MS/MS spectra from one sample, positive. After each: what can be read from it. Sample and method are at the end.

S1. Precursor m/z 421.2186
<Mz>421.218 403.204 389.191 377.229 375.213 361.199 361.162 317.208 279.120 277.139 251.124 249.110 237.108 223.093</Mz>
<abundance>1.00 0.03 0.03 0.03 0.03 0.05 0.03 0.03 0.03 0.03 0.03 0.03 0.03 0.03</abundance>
Tentative composition C21H34NaO7+. A better scan would help confirm this. Retention time: 7.5 min.
Peak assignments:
m/z 421.218 C21H34NaO7+ precursor
m/z 389.191 C20H30NaO6+
m/z 377.229 C20H34NaO5+
m/z 375.213 C20H32NaO5+
m/z 361.199 C21H29O5+
m/z 317.208 C18H30NaO3+
m/z 279.120 C13H20NaO5+
m/z 251.124 C12H20NaO4+
m/z 237.108 C11H18NaO4+
m/z 223.093 C10H16NaO4+

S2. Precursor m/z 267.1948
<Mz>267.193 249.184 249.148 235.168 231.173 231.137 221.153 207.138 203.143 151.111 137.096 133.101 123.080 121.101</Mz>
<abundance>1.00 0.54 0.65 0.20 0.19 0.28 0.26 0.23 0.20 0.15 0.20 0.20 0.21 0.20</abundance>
The ion is C16H27O3+. Retention time: 7.6 min.
Peak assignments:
m/z 267.193 C16H27O3+ precursor
m/z 249.184 C16H25O2+
m/z 235.168 C15H23O2+
m/z 231.173 C16H23O+
m/z 221.153 C14H21O2+
m/z 207.138 C13H19O2+
m/z 203.143 C14H19O+
m/z 151.111 C10H15O+
m/z 137.096 C9H13O+
m/z 133.101 C10H13+
m/z 123.080 C8H11O+
m/z 121.101 C9H13+

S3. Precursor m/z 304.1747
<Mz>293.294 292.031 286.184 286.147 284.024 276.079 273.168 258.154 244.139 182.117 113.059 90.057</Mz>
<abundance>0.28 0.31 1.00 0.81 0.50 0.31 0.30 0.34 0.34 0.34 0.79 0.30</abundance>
The ion is C14H26NO6+. A better scan would help confirm this. Retention time: 7.6 min.

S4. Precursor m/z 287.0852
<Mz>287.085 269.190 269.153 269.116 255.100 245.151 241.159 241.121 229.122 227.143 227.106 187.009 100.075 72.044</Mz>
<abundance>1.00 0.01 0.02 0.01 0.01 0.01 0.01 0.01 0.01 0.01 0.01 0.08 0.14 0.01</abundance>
Small ions: 100.075 C5H10NO+, 72.044 C3H6NO+. Retention time: 7.7 min.

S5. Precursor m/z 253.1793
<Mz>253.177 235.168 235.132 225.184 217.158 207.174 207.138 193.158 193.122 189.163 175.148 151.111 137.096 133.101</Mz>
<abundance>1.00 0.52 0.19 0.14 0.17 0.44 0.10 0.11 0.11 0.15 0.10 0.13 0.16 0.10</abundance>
Losses from the precursor: H2O to 235.168, 2 H2O to 217.158, CH2O2 to 207.174, CH2O2 + H2O to 189.163. Small ions: 151.111 C10H15O+, 137.096 C9H13O+, 133.101 C10H13+. Retention time: 7.7 min.

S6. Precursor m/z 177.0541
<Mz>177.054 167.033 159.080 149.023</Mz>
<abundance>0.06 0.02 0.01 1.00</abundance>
Likely formula C10H8O3 ([M+H]+, ion C10H9O3+). Retention time: 7.7 min.
Peak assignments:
m/z 177.054 C10H9O3+ precursor
m/z 149.023 C8H5O3+
Structure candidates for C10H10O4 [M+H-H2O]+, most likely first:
Monoethyl phthalate, CCOC(=O)c1ccccc1C(=O)O 0.14
none of these 0.86

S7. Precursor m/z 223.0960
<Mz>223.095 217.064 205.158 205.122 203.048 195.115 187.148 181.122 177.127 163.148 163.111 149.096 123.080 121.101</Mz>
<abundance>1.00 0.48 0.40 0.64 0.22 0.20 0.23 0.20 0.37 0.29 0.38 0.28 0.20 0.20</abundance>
Likely formula C12H14O4 ([M+H]+, ion C12H15O4+). Retention time: 7.8 min.

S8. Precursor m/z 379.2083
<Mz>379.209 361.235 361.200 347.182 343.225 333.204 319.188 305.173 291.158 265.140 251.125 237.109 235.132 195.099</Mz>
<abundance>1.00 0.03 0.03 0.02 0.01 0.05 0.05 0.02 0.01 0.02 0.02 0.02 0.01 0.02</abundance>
Tentative composition C19H32NaO6+. Retention time: 7.8 min.
Peak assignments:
m/z 379.209 C19H32NaO6+ precursor
m/z 347.182 C18H28NaO5+
m/z 319.188 C19H27O4+
m/z 305.173 C18H25O4+
m/z 291.158 C17H23O4+
m/z 265.140 C13H22NaO4+
m/z 251.125 C12H20NaO4+
m/z 237.109 C11H18NaO4+
m/z 235.132 C14H19O3+
m/z 195.099 C9H16NaO3+

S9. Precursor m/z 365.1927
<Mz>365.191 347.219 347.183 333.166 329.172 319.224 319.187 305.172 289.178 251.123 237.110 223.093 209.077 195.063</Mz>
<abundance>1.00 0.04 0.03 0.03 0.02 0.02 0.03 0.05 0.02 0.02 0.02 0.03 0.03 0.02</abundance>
Tentative composition C18H30NaO6+. Retention time: 7.9 min.
Peak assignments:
m/z 365.191 C18H30NaO6+ precursor
m/z 333.166 C17H26NaO5+
m/z 319.187 C17H28NaO4+
m/z 305.172 C16H26NaO4+
m/z 289.178 C18H25O3+
m/z 237.110 C11H18NaO4+
m/z 223.093 C10H16NaO4+
m/z 209.077 C9H14NaO4+
m/z 195.063 C8H12NaO4+

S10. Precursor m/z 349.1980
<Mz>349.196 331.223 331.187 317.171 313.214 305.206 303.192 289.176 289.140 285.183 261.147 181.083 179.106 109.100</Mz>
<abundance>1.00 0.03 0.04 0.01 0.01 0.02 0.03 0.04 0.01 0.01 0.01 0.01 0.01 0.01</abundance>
Likely formula C18H30O5 ([M+Na]+, ion C18H30NaO5+). A better scan would help confirm this. Retention time: 7.9 min.
Peak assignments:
m/z 349.196 C18H30NaO5+ precursor
m/z 331.187 C18H28NaO4+
m/z 317.171 C17H26NaO4+
m/z 303.192 C17H28NaO3+
m/z 289.176 C16H26NaO3+
m/z 289.140 C15H22NaO4+
m/z 261.147 C16H21O3+
m/z 181.083 C8H14NaO3+
m/z 179.106 C11H15O2+
m/z 109.100 C8H13+

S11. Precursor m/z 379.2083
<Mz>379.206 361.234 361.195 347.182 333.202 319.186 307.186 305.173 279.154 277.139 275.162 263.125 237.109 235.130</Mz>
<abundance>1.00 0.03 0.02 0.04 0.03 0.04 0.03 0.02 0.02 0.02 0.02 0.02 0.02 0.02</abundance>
Tentative composition C19H32NaO6+. Retention time: 8.0 min.
Peak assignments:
m/z 379.206 C19H32NaO6+ precursor
m/z 347.182 C18H28NaO5+
m/z 333.202 C18H30NaO4+
m/z 319.186 C17H28NaO4+
m/z 305.173 C18H25O4+
m/z 277.139 C14H22NaO4+
m/z 263.125 C13H20NaO4+
m/z 237.109 C11H18NaO4+
m/z 235.130 C12H20NaO3+

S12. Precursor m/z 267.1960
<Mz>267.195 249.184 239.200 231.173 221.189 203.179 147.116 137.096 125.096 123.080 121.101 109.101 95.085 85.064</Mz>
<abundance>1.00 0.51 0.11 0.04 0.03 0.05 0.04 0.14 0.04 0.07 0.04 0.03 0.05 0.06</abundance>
Small ions: 147.116 C11H15+, 137.096 C9H13O+, 125.096 C8H13O+, 123.080 C8H11O+, 121.101 C9H13+, 109.101 C8H13+, 95.085 C7H11+, 85.064 C5H9O+. Retention time: 8.1 min.

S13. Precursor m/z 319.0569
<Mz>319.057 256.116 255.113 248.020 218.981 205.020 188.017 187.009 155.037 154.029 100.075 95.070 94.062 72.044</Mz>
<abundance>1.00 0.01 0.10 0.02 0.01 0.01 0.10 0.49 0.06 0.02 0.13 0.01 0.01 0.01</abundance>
Likely formula C10H20N2O2S3 ([M+Na]+, ion C10H20N2NaO2S3+). Retention time: 8.2 min.
Peak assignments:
m/z 319.057 C10H20N2NaO2S3+ precursor
m/z 255.113 C10H20N2NaO2S+
m/z 188.017 C5H11NNaOS2+
m/z 154.029 C5H9NNaOS+
m/z 100.075 C5H10NO+
Structure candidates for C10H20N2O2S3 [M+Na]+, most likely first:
CCN(CC)C(=O)SSSC(=O)N(CC)CC (in silico) 0.20
none of these 0.80

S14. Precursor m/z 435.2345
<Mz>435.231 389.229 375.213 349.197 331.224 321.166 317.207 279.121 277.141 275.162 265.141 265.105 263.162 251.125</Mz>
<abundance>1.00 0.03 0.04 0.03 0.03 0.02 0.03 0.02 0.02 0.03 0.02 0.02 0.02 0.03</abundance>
Tentative composition C22H36NaO7+. Retention time: 8.3 min.
Peak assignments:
m/z 435.231 C22H36NaO7+ precursor
m/z 389.229 C21H34NaO5+
m/z 375.213 C20H32NaO5+
m/z 349.197 C18H30NaO5+
m/z 331.224 C19H32NaO3+
m/z 321.166 C16H26NaO5+
m/z 317.207 C18H30NaO3+
m/z 279.121 C15H19O5+
m/z 265.105 C12H18NaO5+
m/z 251.125 C12H20NaO4+

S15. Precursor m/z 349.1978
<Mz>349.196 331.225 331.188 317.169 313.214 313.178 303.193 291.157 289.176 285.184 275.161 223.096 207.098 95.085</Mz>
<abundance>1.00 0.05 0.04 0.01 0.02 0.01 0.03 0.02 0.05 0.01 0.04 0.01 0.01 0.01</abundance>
Tentative composition C18H30NaO5+. Retention time: 8.3 min.
Peak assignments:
m/z 349.196 C18H30NaO5+ precursor
m/z 289.176 C16H26NaO3+
m/z 275.161 C15H24NaO3+
m/z 223.096 C12H15O4+
m/z 207.098 C10H16NaO3+
m/z 95.085 C7H11+

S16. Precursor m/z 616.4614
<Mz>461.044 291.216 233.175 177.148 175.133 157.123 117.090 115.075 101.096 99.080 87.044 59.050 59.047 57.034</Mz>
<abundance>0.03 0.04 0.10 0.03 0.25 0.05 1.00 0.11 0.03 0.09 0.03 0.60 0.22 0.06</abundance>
Tentatively PPG (10), CC(O)COC(C)COC(C)COC(C)COC(C)COC(C)COC(C)COC(C)COC(C)COC(C)CO (C30H62O11, [M+NH4]+). Retention time: 8.4 min.
Peak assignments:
m/z 291.216 C15H31O5+
m/z 233.175 C12H25O4+
m/z 175.133 C9H19O3+
m/z 157.123 C9H17O2+
m/z 117.090 C6H13O2+
m/z 115.075 C6H11O2+
m/z 99.080 C6H11O+
m/z 59.050 C3H7O+
m/z 57.034 C3H5O+
Structure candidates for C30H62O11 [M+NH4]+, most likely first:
PPG (10), CC(O)COC(C)COC(C)COC(C)COC(C)COC(C)COC(C)COC(C)COC(C)COC(C)CO 0.65
CC(O)COC(C)COC(C)COC(C)COC(C)COCC(C)OCC(C)OCC(C)OCC(C)OCC(C)O 0.07
none of these 0.28

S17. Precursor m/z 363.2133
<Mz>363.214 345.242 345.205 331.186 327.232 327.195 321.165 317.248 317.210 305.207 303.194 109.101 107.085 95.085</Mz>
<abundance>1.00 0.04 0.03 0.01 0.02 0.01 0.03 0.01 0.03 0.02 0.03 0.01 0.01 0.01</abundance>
Tentative composition C19H32NaO5+. Retention time: 8.8 min.
Peak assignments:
m/z 363.214 C19H32NaO5+ precursor
m/z 331.186 C18H28NaO4+
m/z 321.165 C16H26NaO5+
m/z 305.207 C17H30NaO3+
m/z 303.194 C19H27O3+
m/z 109.101 C8H13+
m/z 107.085 C8H11+
m/z 95.085 C7H11+

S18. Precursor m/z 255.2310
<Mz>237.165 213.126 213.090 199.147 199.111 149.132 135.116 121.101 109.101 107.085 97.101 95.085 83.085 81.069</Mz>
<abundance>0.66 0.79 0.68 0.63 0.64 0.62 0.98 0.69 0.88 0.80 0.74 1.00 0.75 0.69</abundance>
The ion is C16H31O2+. Retention time: 9.2 min.

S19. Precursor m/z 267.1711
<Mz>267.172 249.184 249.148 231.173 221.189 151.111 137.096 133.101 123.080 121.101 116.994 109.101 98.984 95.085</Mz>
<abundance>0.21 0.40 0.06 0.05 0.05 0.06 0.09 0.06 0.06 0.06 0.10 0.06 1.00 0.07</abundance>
Likely Tributyl phosphate, CCCCOP(=O)(OCCCC)OCCCC (C12H27O4P, [M+H]+). Retention time: 9.2 min.
Peak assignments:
m/z 267.172 C12H28O4P+ precursor
m/z 151.111 C10H15O+
m/z 137.096 C9H13O+
m/z 133.101 C10H13+
m/z 123.080 C8H11O+
m/z 121.101 C9H13+
m/z 109.101 C8H13+
m/z 98.984 H4O4P+
m/z 95.085 C7H11+
Structure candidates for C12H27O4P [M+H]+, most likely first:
Tributyl phosphate, CCCCOP(=O)(OCCCC)OCCCC 0.79
none of these 0.21

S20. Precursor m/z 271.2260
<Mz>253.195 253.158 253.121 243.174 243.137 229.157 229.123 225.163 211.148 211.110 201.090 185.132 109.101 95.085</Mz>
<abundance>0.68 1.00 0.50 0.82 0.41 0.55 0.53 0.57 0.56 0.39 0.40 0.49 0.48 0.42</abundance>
Tentative composition C16H31O3+. A better scan would help confirm this. Retention time: 9.4 min.

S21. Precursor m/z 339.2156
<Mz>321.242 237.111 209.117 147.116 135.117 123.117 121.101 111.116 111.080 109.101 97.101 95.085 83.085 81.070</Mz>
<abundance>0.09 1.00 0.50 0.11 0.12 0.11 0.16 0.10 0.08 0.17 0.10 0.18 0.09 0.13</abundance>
Likely formula C19H30O5 ([M+H]+, ion C19H31O5+). Retention time: 9.4 min.
Peak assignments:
m/z 237.111 C13H17O4+
m/z 209.117 C12H17O3+
m/z 147.116 C11H15+
m/z 135.117 C10H15+
m/z 123.117 C9H15+
m/z 121.101 C9H13+
m/z 111.116 C8H15+
m/z 111.080 C7H11O+
m/z 109.101 C8H13+
m/z 97.101 C7H13+
m/z 95.085 C7H11+
m/z 83.085 C6H11+
m/z 81.070 C6H9+

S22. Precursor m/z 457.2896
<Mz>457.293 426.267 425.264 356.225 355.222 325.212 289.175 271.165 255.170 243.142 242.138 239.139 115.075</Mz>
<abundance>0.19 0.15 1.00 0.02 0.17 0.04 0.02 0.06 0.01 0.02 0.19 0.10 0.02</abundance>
Tentative composition C23H41N2O7+. Retention time: 9.5 min.
Peak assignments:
m/z 457.293 C23H41N2O7+ precursor
m/z 425.264 C22H37N2O6+
m/z 355.222 C18H31N2O5+
m/z 271.165 C13H23N2O4+
m/z 242.138 C12H20NO4+
m/z 239.139 C12H19N2O3+

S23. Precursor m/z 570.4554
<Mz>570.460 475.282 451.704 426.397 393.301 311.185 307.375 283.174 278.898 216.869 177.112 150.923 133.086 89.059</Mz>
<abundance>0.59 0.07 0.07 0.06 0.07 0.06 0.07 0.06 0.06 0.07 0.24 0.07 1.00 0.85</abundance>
Tentatively CCCCCCCCCCCCCOCCOCCOCCOCCOCCOCCOCCOCCO or a related isomer (C29H60O9, [M+NH4]+). Likely class: Organooxygen compounds. A better scan would help confirm this. Retention time: 10.3 min.
Peak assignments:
m/z 570.460 C29H64NO9+ precursor
m/z 283.174 C12H27O7+
m/z 177.112 C8H17O4+
m/z 133.086 C6H13O3+
m/z 89.059 C4H9O2+
Structure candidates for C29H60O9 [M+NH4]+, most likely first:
CCCCCCCCCCCCCOCCOCCOCCOCCOCCOCCOCCOCCO 0.37
CC(C)CCCCCCCCCCOCCOCCOCCOCCOCCOCCOCCOCCO 0.09
none of these 0.54

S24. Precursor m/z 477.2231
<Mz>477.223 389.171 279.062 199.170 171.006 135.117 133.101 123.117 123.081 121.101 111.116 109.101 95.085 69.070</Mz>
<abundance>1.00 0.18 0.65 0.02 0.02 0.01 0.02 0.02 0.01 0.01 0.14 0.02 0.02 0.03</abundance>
Tentatively CC(C)C(=O)OCC(C)(C)C(OC(=O)c1ccccc1C(=O)OCc1ccccc1)C(C)C or a related isomer (C27H34O6, [M+Na]+). Likely class: Benzene and substituted derivatives. Retention time: 10.4 min.
Peak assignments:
m/z 477.223 C27H34NaO6+ precursor
m/z 389.171 C23H26NaO4+
m/z 279.062 C15H12NaO4+
m/z 111.116 C8H15+
m/z 69.070 C5H9+
Structure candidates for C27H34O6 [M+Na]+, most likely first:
CC(C)C(=O)OCC(C)(C)C(OC(=O)c1ccccc1C(=O)OCc1ccccc1)C(C)C 0.54
CCCC(=O)OCC(C)(C)C(OC(=O)c1ccccc1C(=O)OCc1ccccc1)C(C)C 0.08
CC(C)C(=O)OC(C(C)C)C(C)(C)COC(=O)c1ccccc1C(=O)OCc1ccccc1 (in silico) 0.03
none of these 0.35

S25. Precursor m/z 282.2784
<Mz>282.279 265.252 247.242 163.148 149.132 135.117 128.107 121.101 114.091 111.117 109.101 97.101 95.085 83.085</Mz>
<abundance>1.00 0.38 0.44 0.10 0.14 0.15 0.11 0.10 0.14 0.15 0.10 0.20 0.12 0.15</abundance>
Tentatively the lipid FA 18:1 amide (C18H35NO, [M+H]+). Retention time: 10.6 min.
Peak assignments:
m/z 282.279 C18H36NO+ precursor
m/z 265.252 C18H33O+
m/z 247.242 C18H31+
m/z 149.132 C11H17+
m/z 135.117 C10H15+
m/z 128.107 C7H14NO+
m/z 121.101 C9H13+
m/z 114.091 C6H12NO+
m/z 111.117 C8H15+
m/z 109.101 C8H13+
m/z 97.101 C7H13+
m/z 95.085 C7H11+
m/z 83.085 C6H11+

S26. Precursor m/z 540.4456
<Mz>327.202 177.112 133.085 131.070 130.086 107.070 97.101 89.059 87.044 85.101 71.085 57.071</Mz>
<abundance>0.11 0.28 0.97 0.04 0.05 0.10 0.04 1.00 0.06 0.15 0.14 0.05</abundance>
Tentatively CCCCCCCCCCCCCCOCCOCCOCCOCCOCCOCCOCCO or a related isomer (C28H58O8, [M+NH4]+). Likely class: Organooxygen compounds. Retention time: 10.7 min.
Peak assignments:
m/z 131.070 C6H11O3+
m/z 107.070 C4H11O3+
m/z 87.044 C4H7O2+
m/z 85.101 C6H13+
m/z 71.085 C5H11+
m/z 57.071 C4H9+
Structure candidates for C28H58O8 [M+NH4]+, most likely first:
CCCCCCCCCCCCCCOCCOCCOCCOCCOCCOCCOCCO 0.59
none of these 0.41

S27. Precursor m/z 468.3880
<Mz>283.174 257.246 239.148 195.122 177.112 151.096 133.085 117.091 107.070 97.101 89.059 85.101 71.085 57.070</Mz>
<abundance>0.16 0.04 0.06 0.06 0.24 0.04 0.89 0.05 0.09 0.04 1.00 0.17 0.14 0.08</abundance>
Likely formula C24H50O7 ([M+NH4]+, ion C24H54NO7+). Likely class: Organooxygen compounds. Retention time: 10.9 min.
Peak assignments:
m/z 283.174 C12H27O7+
m/z 257.246 C16H33O2+
m/z 239.148 C10H23O6+
m/z 195.122 C8H19O5+
m/z 151.096 C6H15O4+
m/z 117.091 C6H13O2+
m/z 107.070 C4H11O3+
m/z 97.101 C7H13+
m/z 85.101 C6H13+
m/z 71.085 C5H11+
m/z 57.070 C4H9+
Structure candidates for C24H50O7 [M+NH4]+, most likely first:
Hexaethylene glycol monododecyl ether, CCCCCCCCCCCCOCCOCCOCCOCCOCCOCCO 0.38
CCCCCCCCCCC(C)OCCOCCOCCOCCOCCOCCO (in silico) 0.05
none of these 0.57

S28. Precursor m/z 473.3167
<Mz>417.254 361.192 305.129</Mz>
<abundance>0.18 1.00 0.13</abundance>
Tentative composition C29H46O3P+. Retention time: 11.3 min.
Peak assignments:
m/z 417.254 C25H38O3P+
m/z 361.192 C21H30O3P+
m/z 305.129 C17H22O3P+
Structure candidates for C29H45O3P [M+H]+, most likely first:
CC(C)(C)c1ccc(OP(C)(=O)Oc2ccc(C(C)(C)C)cc2C(C)(C)C)c(C(C)(C)C)c1 0.30
bis(2,4-ditert-butylphenyl) methyl phosphite, COP(Oc1ccc(C(C)(C)C)cc1C(C)(C)C)Oc1ccc(C(C)(C)C)cc1C(C)(C)C 0.11
Cc1cc(C(C)(C)C)c(OP(O)Oc2ccc(C(C)(C)C)cc2C(C)(C)C)c(C(C)(C)C)c1 0.04
Cc1cc(C(C)(C)C)cc(C(C)(C)C)c1OP(O)Oc1ccc(C(C)(C)C)cc1C(C)(C)C 0.03
none of these 0.52

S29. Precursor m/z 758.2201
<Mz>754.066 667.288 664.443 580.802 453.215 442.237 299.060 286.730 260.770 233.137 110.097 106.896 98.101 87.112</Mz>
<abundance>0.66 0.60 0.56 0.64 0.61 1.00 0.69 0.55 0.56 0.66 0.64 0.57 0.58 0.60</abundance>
Likely siloxane background ion. A better scan would help confirm this. Retention time: 11.7 min.

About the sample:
Source given for the study: environmental samples
Instrument: LTQ Orbitrap Elite
Study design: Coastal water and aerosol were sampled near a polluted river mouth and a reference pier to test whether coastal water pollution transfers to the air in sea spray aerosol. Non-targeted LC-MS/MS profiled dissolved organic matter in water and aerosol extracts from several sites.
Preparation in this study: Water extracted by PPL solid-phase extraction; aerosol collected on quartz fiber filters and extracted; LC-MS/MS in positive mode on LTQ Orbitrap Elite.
Setting: coastal air
Material: aerosol
Latitude and longitude as deposited: 32.87 N, 117.25 W
Method: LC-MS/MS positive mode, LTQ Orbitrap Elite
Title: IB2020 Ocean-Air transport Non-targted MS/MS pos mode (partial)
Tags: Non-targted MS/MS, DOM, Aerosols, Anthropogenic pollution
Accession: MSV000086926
